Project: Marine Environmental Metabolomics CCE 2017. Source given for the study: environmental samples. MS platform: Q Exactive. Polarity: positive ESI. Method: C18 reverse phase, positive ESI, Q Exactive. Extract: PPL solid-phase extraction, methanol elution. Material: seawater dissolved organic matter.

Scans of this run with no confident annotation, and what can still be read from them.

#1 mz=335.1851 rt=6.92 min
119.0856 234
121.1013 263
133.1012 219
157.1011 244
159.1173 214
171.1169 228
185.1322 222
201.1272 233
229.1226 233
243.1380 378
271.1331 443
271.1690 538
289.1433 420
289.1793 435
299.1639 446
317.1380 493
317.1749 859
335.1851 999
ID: Fragments with one fitting formula: 171.1169 C13H15+, 159.1173 C12H15+, 133.1012 C10H13+, 121.1013 C9H13+, 119.0856 C9H11+.

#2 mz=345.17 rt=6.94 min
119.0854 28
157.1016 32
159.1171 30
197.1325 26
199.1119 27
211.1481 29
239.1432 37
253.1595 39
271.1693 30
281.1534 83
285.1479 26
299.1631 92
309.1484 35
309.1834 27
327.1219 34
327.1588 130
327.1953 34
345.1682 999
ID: Fragments with one fitting formula: 159.1171 C12H15+, 119.0854 C9H11+.

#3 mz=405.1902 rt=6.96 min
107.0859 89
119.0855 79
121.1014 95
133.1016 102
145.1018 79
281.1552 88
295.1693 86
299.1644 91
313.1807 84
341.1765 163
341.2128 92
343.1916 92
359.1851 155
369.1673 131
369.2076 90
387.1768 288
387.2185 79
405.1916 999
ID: Fragments with one fitting formula: 133.1016 C10H13+, 121.1014 C9H13+, 119.0855 C9H11+, 107.0859 C8H11+.

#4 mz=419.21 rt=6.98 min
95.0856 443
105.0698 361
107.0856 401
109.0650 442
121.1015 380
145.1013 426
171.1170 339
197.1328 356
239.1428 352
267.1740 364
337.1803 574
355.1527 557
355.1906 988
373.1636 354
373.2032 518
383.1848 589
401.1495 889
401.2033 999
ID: Fragments with one fitting formula: 171.1170 C13H15+, 121.1015 C9H13+, 109.0650 C7H9O+, 107.0856 C8H11+, 105.0698 C8H9+, 95.0856 C7H11+.

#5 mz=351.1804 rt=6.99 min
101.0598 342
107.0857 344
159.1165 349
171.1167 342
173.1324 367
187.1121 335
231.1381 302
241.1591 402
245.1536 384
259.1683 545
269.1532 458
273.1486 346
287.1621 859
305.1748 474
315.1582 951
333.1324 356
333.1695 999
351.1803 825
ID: Fragments with one fitting formula: 173.1324 C13H17+, 171.1167 C13H15+, 107.0857 C8H11+, 101.0598 C5H9O2+.

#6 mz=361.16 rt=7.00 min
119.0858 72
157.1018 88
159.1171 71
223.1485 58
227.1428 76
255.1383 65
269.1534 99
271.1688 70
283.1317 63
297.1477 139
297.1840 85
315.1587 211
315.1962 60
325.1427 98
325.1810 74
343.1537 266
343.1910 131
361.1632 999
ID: Fragments with one fitting formula: 159.1171 C12H15+, 119.0858 C9H11+.

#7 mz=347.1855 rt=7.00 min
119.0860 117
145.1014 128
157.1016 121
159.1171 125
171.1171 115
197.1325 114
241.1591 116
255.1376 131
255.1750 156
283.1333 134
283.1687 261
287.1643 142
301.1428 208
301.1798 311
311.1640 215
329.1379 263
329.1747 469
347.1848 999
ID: Fragments with one fitting formula: 171.1171 C13H15+, 159.1171 C12H15+, 119.0860 C9H11+.

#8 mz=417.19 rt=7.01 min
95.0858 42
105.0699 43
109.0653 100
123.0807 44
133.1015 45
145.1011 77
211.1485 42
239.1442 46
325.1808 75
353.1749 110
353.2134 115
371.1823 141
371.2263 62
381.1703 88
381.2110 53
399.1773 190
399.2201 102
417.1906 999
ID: Fragments with one fitting formula: 133.1015 C10H13+, 123.0807 C8H11O+, 109.0653 C7H9O+, 105.0699 C8H9+, 95.0858 C7H11+.

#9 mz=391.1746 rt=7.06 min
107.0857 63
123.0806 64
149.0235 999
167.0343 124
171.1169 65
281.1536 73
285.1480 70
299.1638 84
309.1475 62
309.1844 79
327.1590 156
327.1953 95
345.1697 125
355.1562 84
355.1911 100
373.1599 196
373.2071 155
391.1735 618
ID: Fragments with one fitting formula: 171.1169 C13H15+, 123.0806 C8H11O+, 107.0857 C8H11+.

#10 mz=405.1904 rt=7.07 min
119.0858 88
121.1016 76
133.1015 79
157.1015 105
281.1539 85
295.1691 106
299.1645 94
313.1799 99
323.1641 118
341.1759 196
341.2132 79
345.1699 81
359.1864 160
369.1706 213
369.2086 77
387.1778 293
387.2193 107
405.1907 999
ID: Fragments with one fitting formula: 133.1015 C10H13+, 121.1016 C9H13+, 119.0858 C9H11+.

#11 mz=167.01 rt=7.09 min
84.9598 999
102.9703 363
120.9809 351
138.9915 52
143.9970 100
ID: Likely calcium adduct ion: CaC3H8N2O2Na+.

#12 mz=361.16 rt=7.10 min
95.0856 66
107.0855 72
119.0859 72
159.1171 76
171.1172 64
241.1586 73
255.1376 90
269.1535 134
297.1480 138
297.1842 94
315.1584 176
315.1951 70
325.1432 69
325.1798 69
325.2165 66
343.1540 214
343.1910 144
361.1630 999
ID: Likely calcium adduct ion: CaC15H31NO4S+.

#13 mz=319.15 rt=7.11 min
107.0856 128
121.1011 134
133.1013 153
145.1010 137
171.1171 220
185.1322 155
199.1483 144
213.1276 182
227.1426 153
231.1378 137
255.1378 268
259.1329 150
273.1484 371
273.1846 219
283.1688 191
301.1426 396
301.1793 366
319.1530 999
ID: Fragments with one fitting formula: 133.1013 C10H13+, 121.1011 C9H13+, 107.0856 C8H11+.

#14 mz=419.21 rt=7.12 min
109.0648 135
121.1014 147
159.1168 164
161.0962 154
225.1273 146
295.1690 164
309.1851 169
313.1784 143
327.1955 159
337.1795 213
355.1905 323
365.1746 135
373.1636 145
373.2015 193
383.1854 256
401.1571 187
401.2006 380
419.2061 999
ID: Fragments with one fitting formula: 159.1168 C12H15+, 121.1014 C9H13+, 109.0648 C7H9O+.

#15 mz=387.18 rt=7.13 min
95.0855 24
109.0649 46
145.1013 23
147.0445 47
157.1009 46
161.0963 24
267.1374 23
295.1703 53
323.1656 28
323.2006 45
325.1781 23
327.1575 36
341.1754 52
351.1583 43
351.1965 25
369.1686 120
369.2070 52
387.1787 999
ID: Fragments with one fitting formula: 109.0649 C7H9O+, 95.0855 C7H11+.

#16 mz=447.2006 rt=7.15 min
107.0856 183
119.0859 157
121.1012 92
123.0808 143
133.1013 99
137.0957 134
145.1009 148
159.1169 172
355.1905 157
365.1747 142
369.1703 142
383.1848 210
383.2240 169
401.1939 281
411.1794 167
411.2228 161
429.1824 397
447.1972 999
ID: Fragments with one fitting formula: 159.1169 C12H15+, 137.0957 C9H13O+, 133.1013 C10H13+, 123.0808 C8H11O+, 121.1012 C9H13+, 119.0859 C9H11+, 107.0856 C8H11+.

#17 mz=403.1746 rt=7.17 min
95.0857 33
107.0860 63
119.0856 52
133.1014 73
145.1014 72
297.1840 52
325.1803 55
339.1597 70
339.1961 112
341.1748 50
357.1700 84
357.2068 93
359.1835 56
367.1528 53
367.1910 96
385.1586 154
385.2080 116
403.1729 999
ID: Fragments with one fitting formula: 133.1014 C10H13+, 119.0856 C9H11+, 107.0860 C8H11+, 95.0857 C7H11+.

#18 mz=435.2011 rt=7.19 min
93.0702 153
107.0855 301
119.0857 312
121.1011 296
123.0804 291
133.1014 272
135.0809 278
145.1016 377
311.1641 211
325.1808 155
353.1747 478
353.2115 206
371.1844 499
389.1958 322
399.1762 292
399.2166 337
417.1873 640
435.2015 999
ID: Fragments with one fitting formula: 135.0809 C9H11O+, 133.1014 C10H13+, 123.0804 C8H11O+, 121.1011 C9H13+, 119.0857 C9H11+, 107.0855 C8H11+, 93.0702 C7H9+.

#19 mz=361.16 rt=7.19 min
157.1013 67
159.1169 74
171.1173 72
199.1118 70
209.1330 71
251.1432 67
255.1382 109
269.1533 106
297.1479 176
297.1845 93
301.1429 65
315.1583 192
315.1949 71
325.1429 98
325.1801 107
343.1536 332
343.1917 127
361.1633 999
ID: Fragments with one fitting formula: 171.1173 C13H15+, 159.1169 C12H15+.

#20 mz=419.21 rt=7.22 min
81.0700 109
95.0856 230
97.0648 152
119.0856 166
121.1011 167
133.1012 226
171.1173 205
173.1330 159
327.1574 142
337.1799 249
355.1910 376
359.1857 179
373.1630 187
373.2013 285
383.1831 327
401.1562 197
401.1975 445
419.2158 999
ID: Fragments with one fitting formula: 173.1330 C13H17+, 171.1173 C13H15+, 133.1012 C10H13+, 121.1011 C9H13+, 119.0856 C9H11+, 97.0648 C6H9O+, 95.0856 C7H11+, 81.0700 C6H9+.

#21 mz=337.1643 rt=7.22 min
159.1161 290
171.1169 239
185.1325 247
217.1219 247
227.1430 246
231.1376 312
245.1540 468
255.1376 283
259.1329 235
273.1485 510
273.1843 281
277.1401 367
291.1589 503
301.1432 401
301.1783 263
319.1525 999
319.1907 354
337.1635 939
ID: Fragments with one fitting formula: 171.1169 C13H15+.

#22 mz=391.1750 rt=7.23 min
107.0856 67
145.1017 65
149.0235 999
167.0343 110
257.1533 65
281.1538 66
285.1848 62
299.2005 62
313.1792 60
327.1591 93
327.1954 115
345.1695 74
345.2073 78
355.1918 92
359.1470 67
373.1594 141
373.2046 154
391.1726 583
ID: Fragments with one fitting formula: 107.0856 C8H11+.

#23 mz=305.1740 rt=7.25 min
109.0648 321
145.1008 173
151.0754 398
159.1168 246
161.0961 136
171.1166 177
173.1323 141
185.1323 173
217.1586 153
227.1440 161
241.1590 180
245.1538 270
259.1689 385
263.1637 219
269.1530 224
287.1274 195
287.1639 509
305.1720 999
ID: Fragments with one fitting formula: 173.1323 C13H17+, 171.1166 C13H15+, 159.1168 C12H15+, 109.0648 C7H9O+.

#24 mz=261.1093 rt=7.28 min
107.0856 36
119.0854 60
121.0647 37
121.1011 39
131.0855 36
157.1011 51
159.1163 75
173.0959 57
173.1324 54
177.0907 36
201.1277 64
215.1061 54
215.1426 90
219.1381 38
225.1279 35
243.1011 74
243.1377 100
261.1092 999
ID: Fragments with one fitting formula: 131.0855 C10H11+, 121.1011 C9H13+, 121.0647 C8H9O+, 119.0854 C9H11+, 107.0856 C8H11+.

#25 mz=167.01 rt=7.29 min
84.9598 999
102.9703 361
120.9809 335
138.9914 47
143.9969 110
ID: Likely calcium adduct ion: CaC3H8N2O2Na+.
